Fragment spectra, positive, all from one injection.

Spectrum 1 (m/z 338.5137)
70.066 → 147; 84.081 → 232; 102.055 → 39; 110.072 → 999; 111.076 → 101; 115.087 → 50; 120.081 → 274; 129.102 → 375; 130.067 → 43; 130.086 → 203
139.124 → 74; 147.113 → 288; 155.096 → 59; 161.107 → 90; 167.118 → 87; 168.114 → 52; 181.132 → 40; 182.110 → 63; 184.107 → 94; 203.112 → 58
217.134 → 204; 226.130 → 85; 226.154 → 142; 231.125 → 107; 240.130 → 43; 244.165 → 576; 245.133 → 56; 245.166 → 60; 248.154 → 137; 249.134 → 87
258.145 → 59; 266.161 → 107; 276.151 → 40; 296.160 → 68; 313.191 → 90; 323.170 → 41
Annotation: Small ions: 130.086 C6H12NO2+, 129.102 C6H13N2O+, 110.072 C5H8N3+, 84.081 C5H10N+. Often a marker: 110.072 (histidine immonium), 84.081 (lysine or pipecolate immonium); isomers are possible. RT 180 s.

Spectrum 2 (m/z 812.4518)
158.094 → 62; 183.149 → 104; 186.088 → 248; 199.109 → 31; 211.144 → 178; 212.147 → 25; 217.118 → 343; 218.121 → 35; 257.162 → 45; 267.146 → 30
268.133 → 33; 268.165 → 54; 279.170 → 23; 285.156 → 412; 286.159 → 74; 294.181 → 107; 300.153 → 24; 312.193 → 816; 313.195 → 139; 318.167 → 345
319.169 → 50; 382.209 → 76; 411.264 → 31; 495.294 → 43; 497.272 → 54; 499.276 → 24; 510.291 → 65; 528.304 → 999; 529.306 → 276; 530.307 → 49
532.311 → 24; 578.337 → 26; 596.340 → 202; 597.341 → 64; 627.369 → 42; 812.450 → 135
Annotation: Ion C36H62N9O12+, likely [M+H]+ of C36H61N9O12; structure open. RT 209 s.
Peaks: 183.149: C10H19N2O+; 186.088: C7H12N3O3+; 211.144: C11H19N2O2+; 217.118: C9H17N2O4+; 268.165: C13H22N3O3+; 294.181: C15H24N3O3+; 497.272: C22H37N6O7+; 812.450: C36H62N9O12+ precursor

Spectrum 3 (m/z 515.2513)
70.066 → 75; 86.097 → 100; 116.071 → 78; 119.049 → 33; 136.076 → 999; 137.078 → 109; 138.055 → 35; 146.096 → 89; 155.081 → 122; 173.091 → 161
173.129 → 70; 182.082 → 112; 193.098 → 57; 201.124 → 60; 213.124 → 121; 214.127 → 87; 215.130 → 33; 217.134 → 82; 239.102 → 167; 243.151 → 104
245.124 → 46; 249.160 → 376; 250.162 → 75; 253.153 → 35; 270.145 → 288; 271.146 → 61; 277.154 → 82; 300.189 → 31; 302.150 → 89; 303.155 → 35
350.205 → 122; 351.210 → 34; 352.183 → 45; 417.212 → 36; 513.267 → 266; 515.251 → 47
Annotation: Ion C26H35N4O7+, likely [M+H]+ of C26H34N4O7; structure open. Class: Polypeptides. RT 213 s.
Peaks: 86.097: C5H12N+; 116.071: C5H10NO2+; 136.076: C8H10NO+; 146.096: C10H12N+; 155.081: C7H11N2O2+; 173.129: C8H17N2O2+; 201.124: C9H17N2O3+; 213.124: C10H17N2O3+; 217.134: C13H17N2O+; 239.102: C11H15N2O4+; 245.124: C9H17N4O4+; 249.160: C14H21N2O2+; 270.145: C12H20N3O4+; 277.154: C15H21N2O3+; 302.150: C16H20N3O3+; 515.251: C26H35N4O7+ precursor

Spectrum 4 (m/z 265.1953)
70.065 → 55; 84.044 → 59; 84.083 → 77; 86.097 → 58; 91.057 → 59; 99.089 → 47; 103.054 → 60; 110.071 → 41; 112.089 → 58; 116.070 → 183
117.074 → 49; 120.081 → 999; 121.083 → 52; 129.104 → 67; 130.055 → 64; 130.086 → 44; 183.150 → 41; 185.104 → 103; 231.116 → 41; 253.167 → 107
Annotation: Small ions: 103.054 C8H7+. RT 185 s.

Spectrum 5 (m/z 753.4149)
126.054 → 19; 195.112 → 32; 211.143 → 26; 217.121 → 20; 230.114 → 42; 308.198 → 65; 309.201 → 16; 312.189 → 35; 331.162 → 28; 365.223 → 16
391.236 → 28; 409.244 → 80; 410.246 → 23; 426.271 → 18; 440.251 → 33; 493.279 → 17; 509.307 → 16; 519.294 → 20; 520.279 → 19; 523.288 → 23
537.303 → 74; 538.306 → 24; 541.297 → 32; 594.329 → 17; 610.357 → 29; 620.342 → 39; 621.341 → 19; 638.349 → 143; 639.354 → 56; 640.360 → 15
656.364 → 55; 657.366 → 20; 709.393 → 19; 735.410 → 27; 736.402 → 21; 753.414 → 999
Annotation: Ion C34H57N8O11+, likely [M+H]+ of C34H56N8O11; structure open. RT 198 s.
Candidates for C34H56N8O11 [M+H]+, with the chance of each: CC(C)CC(NC(=O)C1CCCN1C(=O)C1CCCN1)C(=O)NC(C(=O)NC(CCC(N)=O)C(=O)NC(C(=O)N1CCCC1C(=O)O)C(C)O)C(C)O (in silico): 12%; CCC(C)C(NC(=O)C1CCCN1C(=O)C1CCCN1)C(=O)NC(C(=O)NC(CCC(N)=O)C(=O)NC(C(=O)N1CCCC1C(=O)O)C(C)O)C(C)O (in silico): 3%; other: 85%
Peaks: 126.054: C4H6N4O+•; 195.112: C10H15N2O2+; 211.143: C11H19N2O2+; 217.121: C14H17O2+; 365.223: C23H29N2O2+; 391.236: C21H27N8+; 426.271: C20H36N5O5+; 440.251: C20H34N5O6+; 493.279: C27H41O8+; 520.279: C27H40N2O8+•; 523.288: C24H39N6O7+; 541.297: C24H41N6O8+; 621.341: C33H45N6O6+; 638.349: C29H48N7O9+; 753.414: C34H57N8O11+ precursor

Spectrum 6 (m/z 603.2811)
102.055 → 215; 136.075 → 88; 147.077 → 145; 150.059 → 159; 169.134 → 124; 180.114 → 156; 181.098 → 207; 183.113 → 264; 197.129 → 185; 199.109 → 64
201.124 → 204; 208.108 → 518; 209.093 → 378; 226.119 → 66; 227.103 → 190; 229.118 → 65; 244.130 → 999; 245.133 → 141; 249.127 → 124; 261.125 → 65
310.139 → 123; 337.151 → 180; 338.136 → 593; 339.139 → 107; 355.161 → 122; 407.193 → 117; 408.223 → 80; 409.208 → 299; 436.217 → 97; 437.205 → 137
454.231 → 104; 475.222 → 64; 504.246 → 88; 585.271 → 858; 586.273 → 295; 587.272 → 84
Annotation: Precursor loses H2O to 585.271. Small ions: 169.134 C9H17N2O+, 147.077 C5H11N2O3+, 136.075 C8H10NO+, 102.055 C4H8NO2+. RT 180 s.

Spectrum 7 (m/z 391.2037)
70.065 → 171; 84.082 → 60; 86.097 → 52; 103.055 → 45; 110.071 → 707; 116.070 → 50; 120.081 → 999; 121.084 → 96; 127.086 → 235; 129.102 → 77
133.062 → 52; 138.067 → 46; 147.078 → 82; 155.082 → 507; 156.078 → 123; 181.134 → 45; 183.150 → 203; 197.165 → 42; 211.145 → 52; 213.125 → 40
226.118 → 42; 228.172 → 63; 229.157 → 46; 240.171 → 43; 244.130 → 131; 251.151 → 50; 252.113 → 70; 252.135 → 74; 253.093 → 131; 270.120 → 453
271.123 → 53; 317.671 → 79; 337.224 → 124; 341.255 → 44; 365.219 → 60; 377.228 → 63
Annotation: Small ions: 155.082 C7H11N2O2+, 129.102 C6H13N2O+, 120.081 C8H10N+, 110.071 C5H8N3+, 86.097 C5H12N+, 70.065 C4H8N+. Often a marker: 120.081 (phenylalanine immonium), 110.071 (histidine immonium), 70.065 (proline immonium); isomers are possible. RT 206 s.

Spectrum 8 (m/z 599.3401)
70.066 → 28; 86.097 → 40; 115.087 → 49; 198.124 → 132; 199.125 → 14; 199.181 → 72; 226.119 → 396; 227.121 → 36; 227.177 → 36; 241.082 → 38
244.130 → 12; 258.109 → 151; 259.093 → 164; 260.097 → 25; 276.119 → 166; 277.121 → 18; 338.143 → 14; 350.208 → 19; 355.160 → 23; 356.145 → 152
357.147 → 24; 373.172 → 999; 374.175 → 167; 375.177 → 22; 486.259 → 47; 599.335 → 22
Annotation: No annotation. RT 188 s.

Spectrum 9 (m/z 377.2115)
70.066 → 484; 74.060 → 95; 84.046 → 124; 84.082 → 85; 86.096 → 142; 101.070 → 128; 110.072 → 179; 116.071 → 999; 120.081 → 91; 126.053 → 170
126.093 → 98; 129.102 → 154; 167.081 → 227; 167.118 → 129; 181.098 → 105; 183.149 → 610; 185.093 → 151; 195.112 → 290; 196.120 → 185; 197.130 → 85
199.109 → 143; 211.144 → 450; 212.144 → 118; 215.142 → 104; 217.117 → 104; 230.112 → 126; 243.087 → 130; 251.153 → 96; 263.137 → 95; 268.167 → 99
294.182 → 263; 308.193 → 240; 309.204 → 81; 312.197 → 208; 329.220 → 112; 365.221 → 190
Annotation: Small ions: 167.118 C9H15N2O+, 129.102 C6H13N2O+, 120.081 C8H10N+, 116.071 C5H10NO2+, 110.072 C5H8N3+, 86.096 C5H12N+, 74.060 C3H8NO+. Often a marker: 110.072 (histidine immonium); isomers are possible. RT 198 s.

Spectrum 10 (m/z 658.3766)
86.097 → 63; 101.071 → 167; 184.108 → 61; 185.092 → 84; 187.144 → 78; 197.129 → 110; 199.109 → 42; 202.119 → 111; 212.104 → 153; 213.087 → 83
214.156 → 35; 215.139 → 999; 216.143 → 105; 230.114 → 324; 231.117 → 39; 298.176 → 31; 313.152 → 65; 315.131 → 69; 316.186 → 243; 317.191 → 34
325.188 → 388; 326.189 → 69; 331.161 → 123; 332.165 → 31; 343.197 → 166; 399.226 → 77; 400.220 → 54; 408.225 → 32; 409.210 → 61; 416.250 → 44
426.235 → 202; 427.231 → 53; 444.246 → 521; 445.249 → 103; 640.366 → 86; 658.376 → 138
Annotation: Small ions: 101.071 C4H9N2O+, 86.097 C5H12N+. RT 186 s.

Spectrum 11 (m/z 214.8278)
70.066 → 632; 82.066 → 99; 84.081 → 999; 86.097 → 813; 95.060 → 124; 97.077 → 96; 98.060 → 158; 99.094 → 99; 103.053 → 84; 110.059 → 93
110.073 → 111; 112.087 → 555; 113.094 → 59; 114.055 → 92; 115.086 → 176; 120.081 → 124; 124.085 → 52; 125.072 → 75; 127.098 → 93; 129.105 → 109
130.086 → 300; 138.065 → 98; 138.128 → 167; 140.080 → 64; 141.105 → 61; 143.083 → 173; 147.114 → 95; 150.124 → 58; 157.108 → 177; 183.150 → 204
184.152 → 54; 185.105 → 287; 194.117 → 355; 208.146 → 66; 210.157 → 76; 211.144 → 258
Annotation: Unassigned. RT 185 s.

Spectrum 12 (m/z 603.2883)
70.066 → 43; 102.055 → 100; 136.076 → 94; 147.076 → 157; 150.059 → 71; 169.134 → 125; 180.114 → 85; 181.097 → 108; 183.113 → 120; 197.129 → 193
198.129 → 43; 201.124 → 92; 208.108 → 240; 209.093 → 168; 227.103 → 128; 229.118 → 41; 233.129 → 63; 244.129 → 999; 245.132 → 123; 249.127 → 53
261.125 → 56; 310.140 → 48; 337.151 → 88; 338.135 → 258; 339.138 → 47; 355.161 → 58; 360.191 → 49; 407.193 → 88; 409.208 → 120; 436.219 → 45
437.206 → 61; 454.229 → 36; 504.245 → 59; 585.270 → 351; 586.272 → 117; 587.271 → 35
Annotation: Small ions: 169.134 C9H17N2O+, 147.076 C5H11N2O3+, 136.076 C8H10NO+, 102.055 C4H8NO2+. RT 181 s.

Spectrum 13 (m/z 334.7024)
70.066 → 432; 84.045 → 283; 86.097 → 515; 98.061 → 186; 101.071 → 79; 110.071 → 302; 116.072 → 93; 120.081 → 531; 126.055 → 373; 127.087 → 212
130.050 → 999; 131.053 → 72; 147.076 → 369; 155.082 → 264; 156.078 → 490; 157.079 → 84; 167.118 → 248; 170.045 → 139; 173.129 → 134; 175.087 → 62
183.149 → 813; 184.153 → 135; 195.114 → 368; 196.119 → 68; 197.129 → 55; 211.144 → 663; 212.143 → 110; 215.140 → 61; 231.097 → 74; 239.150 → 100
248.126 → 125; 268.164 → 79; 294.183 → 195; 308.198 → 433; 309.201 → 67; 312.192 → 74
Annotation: Small ions: 130.050 C5H8NO3+, 127.087 C6H11N2O+, 126.055 C6H8NO2+, 120.081 C8H10N+, 110.071 C5H8N3+, 101.071 C4H9N2O+, 98.061 C5H8NO+, 84.045 C4H6NO+. Often a marker: 120.081 (phenylalanine immonium), 110.071 (histidine immonium), 84.045 (glutamate or glutamine fragment); isomers are possible. RT 213 s.

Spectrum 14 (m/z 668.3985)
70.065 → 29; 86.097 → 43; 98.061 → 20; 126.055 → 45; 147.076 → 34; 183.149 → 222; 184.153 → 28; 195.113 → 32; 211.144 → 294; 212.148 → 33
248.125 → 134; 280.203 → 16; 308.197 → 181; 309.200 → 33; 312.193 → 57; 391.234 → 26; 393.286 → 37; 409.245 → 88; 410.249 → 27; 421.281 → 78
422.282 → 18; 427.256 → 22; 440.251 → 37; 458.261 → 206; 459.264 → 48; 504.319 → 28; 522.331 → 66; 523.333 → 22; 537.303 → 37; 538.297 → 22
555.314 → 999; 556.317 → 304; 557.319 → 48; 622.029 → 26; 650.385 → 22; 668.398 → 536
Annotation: [M+H]+ of C31H53N7O9; a weak lead is CCC(C)C(N)C(=O)N1CCCC1C(=O)N1CCCC1C(=O)NC(CC(C)C)C(=O)NC(C(=O)NC(CCC(N)=O)C(=O)O)C(C)O or something close to it. Class: Polypeptides. RT 214 s.
Candidates for C31H53N7O9 [M+H]+, with the chance of each: CCC(C)C(N)C(=O)N1CCCC1C(=O)N1CCCC1C(=O)NC(CC(C)C)C(=O)NC(C(=O)NC(CCC(N)=O)C(=O)O)C(C)O: 24%; other: 76%
Peaks: 86.097: C5H12N+; 126.055: C6H8NO2+; 183.149: C10H19N2O+; 211.144: C11H19N2O2+; 308.197: C16H26N3O3+; 409.245: C20H33N4O5+; 458.261: C20H36N5O7+; 555.314: C25H43N6O8+; 668.398: C31H54N7O9+ precursor

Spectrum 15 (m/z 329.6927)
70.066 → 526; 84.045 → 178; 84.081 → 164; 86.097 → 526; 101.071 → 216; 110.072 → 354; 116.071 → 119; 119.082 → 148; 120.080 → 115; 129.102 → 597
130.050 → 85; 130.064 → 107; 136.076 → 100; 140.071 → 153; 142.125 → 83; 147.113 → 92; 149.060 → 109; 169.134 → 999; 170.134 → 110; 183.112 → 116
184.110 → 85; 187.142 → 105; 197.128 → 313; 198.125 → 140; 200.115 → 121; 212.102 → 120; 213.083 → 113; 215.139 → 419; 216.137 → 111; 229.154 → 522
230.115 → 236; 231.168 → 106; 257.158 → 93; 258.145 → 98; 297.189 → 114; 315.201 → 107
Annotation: Small ions: 129.102 C6H13N2O+, 119.082 C4H11N2O2+, 110.072 C5H8N3+, 101.071 C4H9N2O+, 86.097 C5H12N+, 84.081 C5H10N+, 70.066 C4H8N+. Often a marker: 110.072 (histidine immonium), 86.097 (leucine or isoleucine immonium), 84.081 (lysine or pipecolate immonium); isomers are possible. RT 186 s.

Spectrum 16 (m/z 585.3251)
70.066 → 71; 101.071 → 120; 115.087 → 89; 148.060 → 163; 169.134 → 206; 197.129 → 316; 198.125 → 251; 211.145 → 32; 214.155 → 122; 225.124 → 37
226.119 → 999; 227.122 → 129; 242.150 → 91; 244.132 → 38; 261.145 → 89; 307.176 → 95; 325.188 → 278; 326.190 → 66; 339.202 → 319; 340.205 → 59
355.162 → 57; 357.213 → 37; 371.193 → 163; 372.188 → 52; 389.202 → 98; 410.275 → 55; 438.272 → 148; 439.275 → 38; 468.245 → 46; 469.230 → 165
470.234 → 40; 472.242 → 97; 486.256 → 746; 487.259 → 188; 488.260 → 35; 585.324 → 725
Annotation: [M+H]+ of C26H44N6O9; a weak lead is CC(C)CC(NC(=O)C(CCC(N)=O)NC(=O)C1CCCN1C(=O)C(N)C(C)C)C(=O)NC(CCC(=O)O)C(=O)O or something close to it. RT 196 s.
Candidates for C26H44N6O9 [M+H]+, with the chance of each: CC(C)CC(NC(=O)C(CCC(N)=O)NC(=O)C1CCCN1C(=O)C(N)C(C)C)C(=O)NC(CCC(=O)O)C(=O)O: 22%; CCC(C)C(NC(=O)C(CCC(N)=O)NC(=O)C1CCCN1C(=O)C(N)C(C)C)C(=O)NC(CCC(=O)O)C(=O)O (in silico): 4%; other: 74%
Peaks: 70.066: C4H8N+; 101.071: C4H9N2O+; 115.087: C5H11N2O+; 148.060: C5H10NO4+; 169.134: C9H17N2O+; 197.129: C10H17N2O2+; 214.155: C10H20N3O2+; 226.119: C10H16N3O3+; 242.150: C11H20N3O3+; 325.188: C15H25N4O4+; 371.193: C16H27N4O6+; 372.188: C15H26N5O6+; 389.202: C16H29N4O7+; 410.275: C19H40NO8+; 438.272: C21H36N5O5+; 468.245: C21H34N5O7+; 486.256: C21H36N5O8+; 585.324: C26H45N6O9+ precursor

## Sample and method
Source given for the study: food metagenome
MS platform: maXis
Extract: ethanol-water (19:1)
Material: Cheese_cow_semi_hard_or_soft
Method: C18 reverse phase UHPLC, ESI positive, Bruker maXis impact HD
Setting: solid material, frozen
Title: GFOP - Food - Beverage - Data set 1
Tags: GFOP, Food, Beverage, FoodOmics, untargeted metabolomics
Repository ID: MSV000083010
